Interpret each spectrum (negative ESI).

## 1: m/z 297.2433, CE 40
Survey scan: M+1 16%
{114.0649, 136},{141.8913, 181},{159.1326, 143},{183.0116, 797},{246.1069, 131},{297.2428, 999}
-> Tentative composition C18H33O3-. Elutes at 6.4 min.

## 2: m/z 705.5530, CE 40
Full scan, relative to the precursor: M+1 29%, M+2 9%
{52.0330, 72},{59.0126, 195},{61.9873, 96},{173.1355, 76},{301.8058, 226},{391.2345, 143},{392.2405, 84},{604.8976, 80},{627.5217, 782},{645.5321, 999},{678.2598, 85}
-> Mass differences fit C2H4O2 to 645.5321. Tentative formulas, best first: C39H77O10- (score 0.54, explains 52%). If C39H77O10-: fragment formulas: 645.5321 C37H73O8-, 627.5217 C37H71O7-, 391.2345 C19H35O8-. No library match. Elutes at 6.6 min.

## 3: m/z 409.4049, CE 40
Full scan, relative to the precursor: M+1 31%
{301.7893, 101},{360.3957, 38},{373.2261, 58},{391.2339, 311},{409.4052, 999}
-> Tentative composition C27H53O2-. Elutes at 6.6 min.

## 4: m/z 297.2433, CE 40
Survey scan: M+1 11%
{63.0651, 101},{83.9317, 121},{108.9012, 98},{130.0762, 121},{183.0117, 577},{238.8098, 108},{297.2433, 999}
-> Tentative composition C18H33O3-. Elutes at 6.8 min.

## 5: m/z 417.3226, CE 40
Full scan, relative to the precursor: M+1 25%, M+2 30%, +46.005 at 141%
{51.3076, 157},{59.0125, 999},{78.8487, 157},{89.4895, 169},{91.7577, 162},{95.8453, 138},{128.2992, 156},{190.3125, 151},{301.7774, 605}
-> Tentative composition C23H45O6-. Another ion of the same compound would help confirm this. Some main peaks are unassigned, so the spectrum may be mixed. Elutes at 6.8 min.

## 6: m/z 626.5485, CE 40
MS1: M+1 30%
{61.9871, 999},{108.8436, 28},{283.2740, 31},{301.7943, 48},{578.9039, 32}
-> Reads as inorganic or metal-containing ion. Elutes at 6.8 min.

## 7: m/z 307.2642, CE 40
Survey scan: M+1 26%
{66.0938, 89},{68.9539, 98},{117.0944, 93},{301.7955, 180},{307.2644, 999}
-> Tentative composition C20H35O2-. Elutes at 6.9 min.

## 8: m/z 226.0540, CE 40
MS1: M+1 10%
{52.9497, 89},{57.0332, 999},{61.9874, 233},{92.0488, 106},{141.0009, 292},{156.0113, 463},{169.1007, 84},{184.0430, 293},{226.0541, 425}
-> The ion is C10H12NO3S-. A better scan would help confirm this. Elutes at 7.1 min.

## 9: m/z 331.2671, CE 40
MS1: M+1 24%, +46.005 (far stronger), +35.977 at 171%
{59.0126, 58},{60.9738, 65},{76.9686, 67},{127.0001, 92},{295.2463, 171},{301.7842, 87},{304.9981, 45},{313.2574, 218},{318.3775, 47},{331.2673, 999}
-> Mass differences fit H2O to 313.2574, 2 H2O to 295.2463. Formula: undetermined. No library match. Elutes at 7.3 min.

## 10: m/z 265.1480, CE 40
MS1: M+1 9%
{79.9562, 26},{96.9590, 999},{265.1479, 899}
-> Tentative composition C12H25O4S-. Elutes at 7.4 min.

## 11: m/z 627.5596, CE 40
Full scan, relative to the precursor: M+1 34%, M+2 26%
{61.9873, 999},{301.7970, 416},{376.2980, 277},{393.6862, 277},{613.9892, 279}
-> Reads as inorganic or metal-containing ion. Elutes at 7.6 min.

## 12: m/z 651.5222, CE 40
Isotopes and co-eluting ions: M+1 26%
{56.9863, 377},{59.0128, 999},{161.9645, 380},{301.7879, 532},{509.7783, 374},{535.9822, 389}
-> Reads as inorganic or metal-containing ion. Elutes at 7.7 min.

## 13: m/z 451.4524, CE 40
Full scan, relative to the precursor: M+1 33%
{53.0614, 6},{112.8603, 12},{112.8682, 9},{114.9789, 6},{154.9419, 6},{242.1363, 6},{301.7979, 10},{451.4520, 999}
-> Tentative composition C30H59O2-. A better scan would help confirm this. Elutes at 8.0 min.

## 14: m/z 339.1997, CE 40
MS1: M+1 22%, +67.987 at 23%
{180.7854, 29},{183.0113, 403} = C8H7O3S-,{197.0268, 35},{223.7739, 28},{301.7901, 59},{339.2000, 999} = C19H31O3S- precursor
-> Tentative composition C19H31O3S-. Elutes at 8.0 min.
Possible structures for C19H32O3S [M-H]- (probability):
4-tridecylbenzenesulfonic acid, CCCCCCCCCCCCCc1ccc(S(=O)(=O)O)cc1 (18%)
4-tridecan-3-ylbenzenesulfonic acid, CCCCCCCCCCC(CC)c1ccc(S(=O)(=O)O)cc1 (6%)
none of these (76%)

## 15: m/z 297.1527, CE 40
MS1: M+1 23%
{58.0122, 33},{123.9916, 36},{183.0112, 435} = C8H7O3S-,{297.1528, 999} = C16H25O3S- precursor
-> Ion C16H25O3S-, likely [M-H]- of C16H26O3S; structure open. A better scan would help confirm this. Elutes at 8.0 min.
Possible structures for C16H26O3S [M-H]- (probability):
4-decan-3-ylbenzenesulfonic acid, CCCCCCCC(CC)c1ccc(S(=O)(=O)O)cc1 (17%)
4-decan-2-ylbenzenesulfonic acid, CCCCCCCCC(C)c1ccc(S(=O)(=O)O)cc1 (6%)
4-decylbenzenesulfonic acid, CCCCCCCCCCc1ccc(S(=O)(=O)O)cc1 (4%)
4-decan-5-ylbenzenesulfonic acid, CCCCCC(CCCC)c1ccc(S(=O)(=O)O)cc1 (4%)
C10-LAS, CCCCCCC(CCC)c1ccc(S(=O)(=O)O)cc1 (3%)
none of these (66%)

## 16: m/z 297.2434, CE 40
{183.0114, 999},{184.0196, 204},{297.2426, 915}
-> Ion C18H33O3-, likely [M-H]- of C18H34O3; structure open. The spectrum may be mixed. Elutes at 8.0 min.

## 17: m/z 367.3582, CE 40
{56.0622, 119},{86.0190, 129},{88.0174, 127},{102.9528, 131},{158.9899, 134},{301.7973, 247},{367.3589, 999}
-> Tentative composition C24H47O2-. The spectrum may be mixed. Elutes at 8.0 min.

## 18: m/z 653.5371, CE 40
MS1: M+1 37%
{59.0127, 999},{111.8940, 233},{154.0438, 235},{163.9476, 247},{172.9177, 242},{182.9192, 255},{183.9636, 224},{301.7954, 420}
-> Reads as inorganic or metal-containing ion. A better scan would help confirm this. Elutes at 8.4 min.

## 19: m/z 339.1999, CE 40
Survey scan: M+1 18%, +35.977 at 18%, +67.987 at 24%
{86.9379, 35},{115.0036, 30},{117.1448, 31},{183.0114, 342} = C8H7O3S-,{273.1935, 34},{301.8100, 48},{339.1996, 999} = C19H31O3S- precursor
-> Tentative composition C19H31O3S-. Elutes at 8.7 min.
Possible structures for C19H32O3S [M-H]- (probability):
4-tridecan-3-ylbenzenesulfonic acid, CCCCCCCCCCC(CC)c1ccc(S(=O)(=O)O)cc1 (10%)
none of these (90%)

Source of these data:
Mass spectrometer: Thermo Q Exactive HF hybrid Orbitrap
Study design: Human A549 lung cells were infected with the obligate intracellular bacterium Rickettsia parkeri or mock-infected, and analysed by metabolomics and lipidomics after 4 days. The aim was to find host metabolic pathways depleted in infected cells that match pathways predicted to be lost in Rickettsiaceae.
Run type: blank
Dataset: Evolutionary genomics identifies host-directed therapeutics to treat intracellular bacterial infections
